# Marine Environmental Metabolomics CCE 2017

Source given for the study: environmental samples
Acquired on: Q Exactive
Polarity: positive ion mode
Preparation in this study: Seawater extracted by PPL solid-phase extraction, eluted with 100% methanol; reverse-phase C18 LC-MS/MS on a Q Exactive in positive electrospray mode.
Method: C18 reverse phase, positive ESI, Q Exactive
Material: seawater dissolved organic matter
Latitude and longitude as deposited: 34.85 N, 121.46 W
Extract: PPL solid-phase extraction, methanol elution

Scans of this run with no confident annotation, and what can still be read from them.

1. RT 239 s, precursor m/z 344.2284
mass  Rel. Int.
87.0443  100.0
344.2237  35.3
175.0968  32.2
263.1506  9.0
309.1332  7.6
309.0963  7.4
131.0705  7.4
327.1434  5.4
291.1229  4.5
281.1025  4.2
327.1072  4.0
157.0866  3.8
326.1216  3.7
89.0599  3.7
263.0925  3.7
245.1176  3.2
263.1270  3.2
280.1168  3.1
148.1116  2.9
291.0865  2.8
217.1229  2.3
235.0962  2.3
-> Fragments with one fitting formula: 131.0705 C6H11O3+, 87.0443 C4H7O2+.

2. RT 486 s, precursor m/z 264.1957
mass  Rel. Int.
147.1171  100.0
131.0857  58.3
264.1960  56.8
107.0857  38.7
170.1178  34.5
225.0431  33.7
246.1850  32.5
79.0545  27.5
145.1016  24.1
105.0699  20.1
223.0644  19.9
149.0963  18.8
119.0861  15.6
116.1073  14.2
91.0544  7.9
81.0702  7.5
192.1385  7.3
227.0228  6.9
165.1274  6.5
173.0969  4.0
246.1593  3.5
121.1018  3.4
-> Fragments with one fitting formula: 170.1178 C9H16NO2+, 165.1274 C11H17O+, 149.0963 C10H13O+, 147.1171 C11H15+, 145.1016 C11H13+, 131.0857 C10H11+, 119.0861 C9H11+, 116.1073 C6H14NO+, 107.0857 C8H11+, 105.0699 C8H9+, 91.0544 C7H7+, 81.0702 C6H9+, 79.0545 C6H7+.

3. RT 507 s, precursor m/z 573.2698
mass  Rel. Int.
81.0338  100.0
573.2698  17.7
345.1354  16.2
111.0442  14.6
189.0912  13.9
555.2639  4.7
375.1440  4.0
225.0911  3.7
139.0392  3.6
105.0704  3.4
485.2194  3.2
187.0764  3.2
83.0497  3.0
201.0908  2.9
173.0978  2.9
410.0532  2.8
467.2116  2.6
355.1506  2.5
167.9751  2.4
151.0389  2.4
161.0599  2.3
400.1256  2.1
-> Fragments with one fitting formula: 111.0442 C6H7O2+, 81.0338 C5H5O+.

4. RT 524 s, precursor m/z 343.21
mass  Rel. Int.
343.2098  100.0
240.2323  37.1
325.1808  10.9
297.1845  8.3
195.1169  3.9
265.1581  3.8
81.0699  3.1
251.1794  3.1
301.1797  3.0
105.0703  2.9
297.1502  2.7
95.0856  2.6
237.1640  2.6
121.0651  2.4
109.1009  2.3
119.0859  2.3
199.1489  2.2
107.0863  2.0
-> Fragments with one fitting formula: 121.0651 C8H9O+, 119.0859 C9H11+, 109.1009 C8H13+, 105.0703 C8H9+, 95.0856 C7H11+, 81.0699 C6H9+.

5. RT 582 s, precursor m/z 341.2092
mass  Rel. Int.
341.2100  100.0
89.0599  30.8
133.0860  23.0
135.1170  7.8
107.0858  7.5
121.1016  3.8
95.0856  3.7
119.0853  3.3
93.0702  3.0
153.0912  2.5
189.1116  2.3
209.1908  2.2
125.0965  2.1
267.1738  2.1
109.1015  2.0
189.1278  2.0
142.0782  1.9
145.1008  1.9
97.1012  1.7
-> Fragments with one fitting formula: 153.0912 C9H13O2+, 135.1170 C10H15+, 133.0860 C6H13O3+, 125.0965 C8H13O+, 121.1016 C9H13+, 119.0853 C9H11+, 109.1015 C8H13+, 107.0858 C8H11+, 97.1012 C7H13+, 95.0856 C7H11+, 93.0702 C7H9+, 89.0599 C4H9O2+. Commonly read as 133.0860 (polyethylene glycol unit), 89.0599 (polyethylene glycol unit), though other structures fit.

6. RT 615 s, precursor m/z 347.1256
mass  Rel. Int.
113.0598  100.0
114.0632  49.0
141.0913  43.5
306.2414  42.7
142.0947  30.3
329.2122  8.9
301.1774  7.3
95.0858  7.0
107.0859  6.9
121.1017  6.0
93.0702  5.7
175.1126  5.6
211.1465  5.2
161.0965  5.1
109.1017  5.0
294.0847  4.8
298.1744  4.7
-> Fragments with one fitting formula: 141.0913 C8H13O2+, 121.1017 C9H13+, 113.0598 C6H9O2+, 109.1017 C8H13+, 107.0859 C8H11+, 95.0858 C7H11+, 93.0702 C7H9+.

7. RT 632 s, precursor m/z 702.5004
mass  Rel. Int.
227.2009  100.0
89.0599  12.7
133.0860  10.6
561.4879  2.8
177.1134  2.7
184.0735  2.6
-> Fragments with one fitting formula: 133.0860 C6H13O3+, 89.0599 C4H9O2+.

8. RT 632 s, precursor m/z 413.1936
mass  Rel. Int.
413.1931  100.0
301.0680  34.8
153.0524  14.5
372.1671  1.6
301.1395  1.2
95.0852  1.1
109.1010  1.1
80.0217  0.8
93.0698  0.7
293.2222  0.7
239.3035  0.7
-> No confident match or formula.

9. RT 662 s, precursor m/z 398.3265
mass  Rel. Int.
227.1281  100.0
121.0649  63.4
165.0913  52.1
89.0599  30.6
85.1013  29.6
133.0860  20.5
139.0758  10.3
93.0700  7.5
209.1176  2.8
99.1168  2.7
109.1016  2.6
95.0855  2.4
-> Fragments with one fitting formula: 165.0913 C10H13O2+, 139.0758 C8H11O2+, 133.0860 C6H13O3+, 121.0649 C8H9O+, 93.0700 C7H9+, 89.0599 C4H9O2+, 85.1013 C6H13+. Commonly read as 133.0860 (polyethylene glycol unit), 89.0599 (polyethylene glycol unit), though other structures fit.
